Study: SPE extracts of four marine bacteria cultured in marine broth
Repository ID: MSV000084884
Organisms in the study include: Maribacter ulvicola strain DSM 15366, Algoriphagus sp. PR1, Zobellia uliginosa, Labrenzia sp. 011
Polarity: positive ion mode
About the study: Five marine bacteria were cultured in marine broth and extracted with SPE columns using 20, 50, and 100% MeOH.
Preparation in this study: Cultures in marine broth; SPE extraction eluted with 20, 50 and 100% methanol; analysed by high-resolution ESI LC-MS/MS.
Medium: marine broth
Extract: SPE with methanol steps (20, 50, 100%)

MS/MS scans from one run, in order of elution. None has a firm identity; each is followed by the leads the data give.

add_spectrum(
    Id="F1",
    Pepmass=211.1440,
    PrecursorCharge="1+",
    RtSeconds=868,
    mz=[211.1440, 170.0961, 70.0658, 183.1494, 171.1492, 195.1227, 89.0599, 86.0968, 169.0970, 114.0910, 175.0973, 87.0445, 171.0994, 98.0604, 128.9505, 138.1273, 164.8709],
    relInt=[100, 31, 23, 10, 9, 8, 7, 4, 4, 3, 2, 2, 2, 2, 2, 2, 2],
    ann=["precursor", "", "C4H8N+ loss of C7H11NO2", "C10H19N2O+ loss of CO", "", "", "", "C5H12N+ loss of C6H7NO2", "C8H13N2O2+ loss of C3H6", "C6H12NO+ loss of C5H7NO", "", "C4H7O2+ loss of C7H12N2", "", "C5H8NO+ loss of C6H11NO", "", "C9H16N+ loss of C2H3NO2", ""]
)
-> The ion is C11H19N2O2+. Likely class: Carboxylic acids and derivatives. Confidence 1.00.

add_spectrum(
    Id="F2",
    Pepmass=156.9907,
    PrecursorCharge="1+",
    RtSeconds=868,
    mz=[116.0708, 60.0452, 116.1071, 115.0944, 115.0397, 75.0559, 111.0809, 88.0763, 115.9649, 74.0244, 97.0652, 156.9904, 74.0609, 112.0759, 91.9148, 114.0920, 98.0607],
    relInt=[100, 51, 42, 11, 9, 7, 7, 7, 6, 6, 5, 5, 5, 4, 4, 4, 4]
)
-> No formula scored well. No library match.

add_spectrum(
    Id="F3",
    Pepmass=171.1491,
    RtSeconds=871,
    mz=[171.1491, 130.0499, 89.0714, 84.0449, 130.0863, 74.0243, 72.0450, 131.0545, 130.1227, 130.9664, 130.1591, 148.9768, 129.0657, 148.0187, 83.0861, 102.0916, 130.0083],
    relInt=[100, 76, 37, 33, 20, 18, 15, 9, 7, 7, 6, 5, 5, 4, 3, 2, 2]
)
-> Best ion formula, uncertain: C9H19N2O+. A better scan would help confirm this.

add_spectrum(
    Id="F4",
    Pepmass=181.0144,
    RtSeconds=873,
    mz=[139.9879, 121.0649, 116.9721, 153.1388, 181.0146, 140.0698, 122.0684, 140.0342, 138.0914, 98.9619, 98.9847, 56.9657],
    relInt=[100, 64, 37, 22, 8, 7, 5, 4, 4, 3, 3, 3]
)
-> No formula scored well. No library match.

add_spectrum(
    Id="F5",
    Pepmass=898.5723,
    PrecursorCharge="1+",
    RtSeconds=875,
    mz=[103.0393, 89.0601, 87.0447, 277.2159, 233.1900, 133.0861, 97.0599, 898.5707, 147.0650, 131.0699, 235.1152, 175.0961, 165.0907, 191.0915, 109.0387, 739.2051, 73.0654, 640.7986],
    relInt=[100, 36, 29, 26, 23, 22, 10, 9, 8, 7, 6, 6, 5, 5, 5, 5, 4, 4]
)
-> Low-mass fragments fit 133.0861 C6H13O3+, 103.0393 C4H7O3+, 89.0601 C4H9O2+, 87.0447 C4H7O2+. Possible markers: 133.0861 (polyethylene glycol unit), 89.0601 (polyethylene glycol unit). No formula scored well. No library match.

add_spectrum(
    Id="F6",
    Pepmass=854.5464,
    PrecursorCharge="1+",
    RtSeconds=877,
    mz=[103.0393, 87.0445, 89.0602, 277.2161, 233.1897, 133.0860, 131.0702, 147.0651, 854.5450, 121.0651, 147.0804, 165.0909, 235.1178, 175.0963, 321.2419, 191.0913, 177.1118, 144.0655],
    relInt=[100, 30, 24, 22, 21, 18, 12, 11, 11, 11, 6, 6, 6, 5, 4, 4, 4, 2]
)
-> Low-mass fragments fit 133.0860 C6H13O3+, 121.0651 C8H9O+, 103.0393 C4H7O3+, 89.0602 C4H9O2+, 87.0445 C4H7O2+. Possible markers: 133.0860 (polyethylene glycol unit), 89.0602 (polyethylene glycol unit). No formula scored well. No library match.

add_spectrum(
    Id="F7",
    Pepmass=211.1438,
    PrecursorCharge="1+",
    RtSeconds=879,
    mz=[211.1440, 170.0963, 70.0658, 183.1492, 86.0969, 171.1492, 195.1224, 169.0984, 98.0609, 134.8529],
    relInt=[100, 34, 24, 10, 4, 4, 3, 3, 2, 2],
    ann=["precursor", "", "C4H8N+ loss of C7H11NO2", "C10H19N2O+ loss of CO", "C5H12N+ loss of C6H7NO2", "", "", "", "C5H8NO+ loss of C6H11NO", ""]
)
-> The ion is C11H19N2O2+. Likely class: Carboxylic acids and derivatives. Confidence 0.99.

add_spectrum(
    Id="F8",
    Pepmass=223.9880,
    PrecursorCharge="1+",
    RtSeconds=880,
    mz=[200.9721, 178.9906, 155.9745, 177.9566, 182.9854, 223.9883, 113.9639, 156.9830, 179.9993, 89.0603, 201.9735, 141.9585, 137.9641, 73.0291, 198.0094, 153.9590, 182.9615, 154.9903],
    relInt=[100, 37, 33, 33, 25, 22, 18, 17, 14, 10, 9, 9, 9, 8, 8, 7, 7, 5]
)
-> Likely inorganic or metal-containing ion. Confidence 0.80.

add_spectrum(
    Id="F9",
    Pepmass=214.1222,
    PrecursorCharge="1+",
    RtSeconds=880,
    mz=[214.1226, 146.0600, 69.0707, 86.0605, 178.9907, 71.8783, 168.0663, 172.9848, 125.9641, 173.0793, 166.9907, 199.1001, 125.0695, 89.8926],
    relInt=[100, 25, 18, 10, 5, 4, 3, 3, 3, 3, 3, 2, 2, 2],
    ann=["precursor", "C9H8NO+ loss of C5H8", "C5H9+ loss of C9H7NO", "C4H8NO+ loss of C10H8", "", "", "", "", "", "", "", "", "", ""]
)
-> C14H16NO+; most likely C14H15NO as [M+H]+. No structure assigned. Confidence 0.85.
Chance of each structure for C14H15NO [M+H]+: 0.07 6-(3-methylbut-2-enyl)-1H-indole-3-carbaldehyde, CC(C)=CCc1ccc2c(C=O)c[nH]c2c1 | 0.05 1-(3-methylbut-2-enyl)indole-3-carbaldehyde, CC(C)=CCn1cc(C=O)c2ccccc21 | 0.04 2-(2-methyl-3-en-2-yl)-1H-indole-3-carbaldehyde, C=CC(C)(C)c1[nH]c2ccccc2c1C=O | 0.84 none of these

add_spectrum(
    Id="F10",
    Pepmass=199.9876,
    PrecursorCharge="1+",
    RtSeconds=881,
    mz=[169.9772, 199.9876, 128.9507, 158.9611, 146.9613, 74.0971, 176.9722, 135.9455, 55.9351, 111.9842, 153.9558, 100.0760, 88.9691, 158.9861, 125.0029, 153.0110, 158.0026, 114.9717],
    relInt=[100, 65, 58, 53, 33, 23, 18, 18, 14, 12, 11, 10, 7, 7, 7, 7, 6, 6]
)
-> Reads as iron adduct ion (FeC5H8N2O3+). Confidence 0.93.

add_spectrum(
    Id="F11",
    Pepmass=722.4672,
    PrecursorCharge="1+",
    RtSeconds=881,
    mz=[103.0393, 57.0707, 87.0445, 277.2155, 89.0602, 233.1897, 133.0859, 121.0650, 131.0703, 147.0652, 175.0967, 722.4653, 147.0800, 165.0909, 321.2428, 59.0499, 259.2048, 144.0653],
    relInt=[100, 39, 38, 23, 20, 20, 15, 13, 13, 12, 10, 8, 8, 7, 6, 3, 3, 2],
    ann=["C4H7O3+", "C4H9+", "C4H7O2+", "C18H29O2+", "C4H9O2+", "C16H25O+", "C6H13O3+", "C8H9O+", "C6H11O3+", "C6H11O4+", "C8H15O4+", "precursor", "C10H11O+", "C10H13O2+", "C20H33O3+", "", "", ""]
)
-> Tentatively CC(C)(C)CC(C)(C)c1ccc(OCCOCCOCCOCCOCCOCCOCCOCCOCCOCCOCC(=O)O)cc1 or a related isomer (C36H64O13, [M+NH4]+). Confidence 0.53.
Chance of each structure for C36H64O13 [M+NH4]+: 0.45 CC(C)(C)CC(C)(C)c1ccc(OCCOCCOCCOCCOCCOCCOCCOCCOCCOCCOCC(=O)O)cc1 | 0.27 CCCCCCCCc1ccc(OCCOCCOCCOCCOCCOCCOCCOCCOCCOCCOCC(=O)O)cc1 | 0.28 none of these

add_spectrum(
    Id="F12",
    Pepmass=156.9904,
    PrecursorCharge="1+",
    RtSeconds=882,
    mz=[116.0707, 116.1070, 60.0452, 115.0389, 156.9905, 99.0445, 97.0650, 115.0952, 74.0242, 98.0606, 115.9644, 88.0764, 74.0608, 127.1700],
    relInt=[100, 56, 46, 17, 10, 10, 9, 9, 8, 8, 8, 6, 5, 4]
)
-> No formula scored well. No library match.

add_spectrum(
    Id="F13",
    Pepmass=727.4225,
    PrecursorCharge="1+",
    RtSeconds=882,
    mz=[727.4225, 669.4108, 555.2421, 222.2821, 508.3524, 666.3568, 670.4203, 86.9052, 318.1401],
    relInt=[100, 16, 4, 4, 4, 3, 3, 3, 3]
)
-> The ion is C36H64NaO13+. This ion alone may not settle the call.

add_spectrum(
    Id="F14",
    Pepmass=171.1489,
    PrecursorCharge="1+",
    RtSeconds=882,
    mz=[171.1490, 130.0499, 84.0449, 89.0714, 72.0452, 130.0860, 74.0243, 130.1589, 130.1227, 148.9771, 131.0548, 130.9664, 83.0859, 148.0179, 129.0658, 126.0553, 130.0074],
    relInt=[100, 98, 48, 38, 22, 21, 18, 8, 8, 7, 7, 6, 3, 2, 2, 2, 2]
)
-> Best ion formula, uncertain: C9H19N2O+.

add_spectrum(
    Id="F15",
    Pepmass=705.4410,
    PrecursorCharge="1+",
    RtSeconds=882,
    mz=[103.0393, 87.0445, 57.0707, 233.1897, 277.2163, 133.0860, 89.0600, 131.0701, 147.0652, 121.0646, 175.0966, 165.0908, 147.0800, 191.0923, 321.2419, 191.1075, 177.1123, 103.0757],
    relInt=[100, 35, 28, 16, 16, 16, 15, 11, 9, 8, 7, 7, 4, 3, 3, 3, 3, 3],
    ann=["C4H7O3+", "C4H7O2+", "C4H9+", "C16H25O+", "C18H29O2+", "C6H13O3+", "C4H9O2+", "C6H11O3+", "C6H11O4+", "C8H9O+", "C8H15O4+", "C10H13O2+", "C10H11O+", "", "", "", "", ""]
)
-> Best ion formula, uncertain: C36H65O13+. Confidence 0.89.

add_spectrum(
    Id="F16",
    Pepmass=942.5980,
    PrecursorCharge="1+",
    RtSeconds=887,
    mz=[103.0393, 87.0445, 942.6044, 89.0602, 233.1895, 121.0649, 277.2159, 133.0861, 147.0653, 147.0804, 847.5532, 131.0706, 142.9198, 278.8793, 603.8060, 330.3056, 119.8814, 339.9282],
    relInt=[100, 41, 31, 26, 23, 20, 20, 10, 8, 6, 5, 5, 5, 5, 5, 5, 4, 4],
    ann=["C4H7O3+", "C4H7O2+", "precursor", "C4H9O2+", "C16H25O+", "C8H9O+", "C18H29O2+", "C6H13O3+", "C6H11O4+", "C10H11O+", "", "C6H11O3+", "", "", "", "", "", "C3H2NO18+"]
)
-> C46H88NO18+; most likely C46H84O18 as [M+NH4]+. No structure assigned. Confidence 0.88.
Chance of each structure for C46H84O18 [M+NH4]+: 0.31 CCCCCCCCc1ccc(OCCOCCOCCOCCOCCOCCOCCOCCOCCOCCOCCOCCOCCOCCOCCOCC(=O)O)cc1 | 0.12 CC(C)(C)CC(C)(C)c1ccc(OCCOCCOCCOCCOCCOCCOCCOCCOCCOCCOCCOCCOCCOCCOCCOCC(=O)O)cc1 (in silico) | 0.57 none of these

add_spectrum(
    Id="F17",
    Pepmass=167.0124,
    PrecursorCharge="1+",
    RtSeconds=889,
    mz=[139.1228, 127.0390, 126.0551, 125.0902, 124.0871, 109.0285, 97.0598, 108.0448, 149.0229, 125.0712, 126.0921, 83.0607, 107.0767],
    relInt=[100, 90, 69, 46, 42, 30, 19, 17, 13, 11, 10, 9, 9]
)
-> No formula scored well. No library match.

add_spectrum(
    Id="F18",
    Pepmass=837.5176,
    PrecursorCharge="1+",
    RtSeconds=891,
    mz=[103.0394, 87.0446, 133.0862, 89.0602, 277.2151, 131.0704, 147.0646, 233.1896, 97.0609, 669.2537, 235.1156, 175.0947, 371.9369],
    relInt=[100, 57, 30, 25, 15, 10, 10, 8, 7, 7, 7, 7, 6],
    ann=["C4H7O3+", "C4H7O2+", "C6H13O3+", "C4H9O2+", "C18H29O2+", "C6H11O3+", "C6H11O4+", "C16H25O+", "", "", "", "", ""]
)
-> Best ion formula, uncertain: C42H77O16+. Confidence 0.61.
Chance of each structure for C42H76O16 [M+H]+: 0.18 CCCCCCCCc1ccc(OCCOCCOCCOCCOCCOCCOCCOCCOCCOCCOCCOCCOCCOCC(=O)O)cc1 | 0.10 CC(C)(C)CC(C)(C)c1ccc(OCCOCCOCCOCCOCCOCCOCCOCCOCCOCCOCCOCCOCCOCC(=O)O)cc1 (in silico) | 0.72 none of these

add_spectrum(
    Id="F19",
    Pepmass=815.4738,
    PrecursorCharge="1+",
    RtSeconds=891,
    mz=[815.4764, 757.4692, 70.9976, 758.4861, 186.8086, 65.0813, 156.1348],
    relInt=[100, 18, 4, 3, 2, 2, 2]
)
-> C40H72NaO15+; most likely C40H72O15 as [M+Na]+. No structure assigned. This ion alone may not settle the call. Confidence 0.89.

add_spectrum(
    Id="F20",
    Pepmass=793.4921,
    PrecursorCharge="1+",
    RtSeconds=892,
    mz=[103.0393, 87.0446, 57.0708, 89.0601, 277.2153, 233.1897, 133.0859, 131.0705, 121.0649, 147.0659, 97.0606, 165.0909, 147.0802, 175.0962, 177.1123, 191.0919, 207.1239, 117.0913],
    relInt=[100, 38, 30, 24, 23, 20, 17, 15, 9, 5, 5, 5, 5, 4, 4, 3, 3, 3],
    ann=["C4H7O3+", "C4H7O2+", "C4H9+", "C4H9O2+", "C18H29O2+", "C16H25O+", "C6H13O3+", "C6H11O3+", "C8H9O+", "C6H11O4+", "", "C10H13O2+", "C10H11O+", "C8H15O4+", "C8H17O4+", "", "", ""]
)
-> Best ion formula, uncertain: C40H73O15+. Confidence 0.51.

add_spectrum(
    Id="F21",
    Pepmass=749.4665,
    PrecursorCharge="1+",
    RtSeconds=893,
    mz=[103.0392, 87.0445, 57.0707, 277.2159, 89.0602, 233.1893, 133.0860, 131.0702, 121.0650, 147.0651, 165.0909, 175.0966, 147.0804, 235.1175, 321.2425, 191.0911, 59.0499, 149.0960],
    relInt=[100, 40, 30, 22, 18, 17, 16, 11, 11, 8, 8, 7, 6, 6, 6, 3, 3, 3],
    ann=["C4H7O3+", "C4H7O2+", "C4H9+", "C18H29O2+", "C4H9O2+", "C16H25O+", "C6H13O3+", "C6H11O3+", "C8H9O+", "C6H11O4+", "C10H13O2+", "C8H15O4+", "C10H11O+", "C10H19O6+", "C20H33O3+", "", "", ""]
)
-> Best ion formula, uncertain: C38H69O14+. This ion alone may not settle the call. Confidence 0.82.

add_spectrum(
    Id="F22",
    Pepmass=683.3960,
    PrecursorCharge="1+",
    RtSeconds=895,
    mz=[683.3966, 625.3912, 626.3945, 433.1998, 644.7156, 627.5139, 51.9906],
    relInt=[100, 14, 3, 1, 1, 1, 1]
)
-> C34H60NaO12+; most likely C34H60O12 as [M+Na]+. No structure assigned. This ion alone may not settle the call. Confidence 0.88.

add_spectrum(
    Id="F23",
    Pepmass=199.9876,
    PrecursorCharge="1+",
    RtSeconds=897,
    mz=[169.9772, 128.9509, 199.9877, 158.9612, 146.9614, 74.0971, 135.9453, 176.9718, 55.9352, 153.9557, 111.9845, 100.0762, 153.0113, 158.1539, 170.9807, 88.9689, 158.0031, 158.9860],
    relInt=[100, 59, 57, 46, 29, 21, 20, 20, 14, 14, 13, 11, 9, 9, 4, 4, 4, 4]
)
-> Reads as iron adduct ion (FeC5H8N2O3+). Confidence 0.93.

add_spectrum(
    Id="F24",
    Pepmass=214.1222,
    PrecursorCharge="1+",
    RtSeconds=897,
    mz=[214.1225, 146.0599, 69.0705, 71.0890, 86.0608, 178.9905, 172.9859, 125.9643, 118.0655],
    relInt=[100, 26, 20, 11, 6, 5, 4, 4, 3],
    ann=["precursor", "C9H8NO+ loss of C5H8", "C5H9+ loss of C9H7NO", "", "C4H8NO+ loss of C10H8", "", "", "", "C8H8N+ loss of C6H8O"]
)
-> C14H16NO+; most likely C14H15NO as [M+H]+. No structure assigned. Confidence 0.83.
Chance of each structure for C14H15NO [M+H]+: 0.07 6-(3-methylbut-2-enyl)-1H-indole-3-carbaldehyde, CC(C)=CCc1ccc2c(C=O)c[nH]c2c1 | 0.05 1-(3-methylbut-2-enyl)indole-3-carbaldehyde, CC(C)=CCn1cc(C=O)c2ccccc21 | 0.04 2-(2-methyl-3-en-2-yl)-1H-indole-3-carbaldehyde, C=CC(C)(C)c1[nH]c2ccccc2c1C=O | 0.84 none of these

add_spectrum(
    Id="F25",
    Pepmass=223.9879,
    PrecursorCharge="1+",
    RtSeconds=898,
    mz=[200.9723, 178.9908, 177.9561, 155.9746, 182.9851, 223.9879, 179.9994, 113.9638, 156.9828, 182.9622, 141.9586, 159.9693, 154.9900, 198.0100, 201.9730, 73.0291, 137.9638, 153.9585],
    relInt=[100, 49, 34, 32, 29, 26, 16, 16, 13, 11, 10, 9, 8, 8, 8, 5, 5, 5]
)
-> Likely inorganic or metal-containing ion. Confidence 0.80.
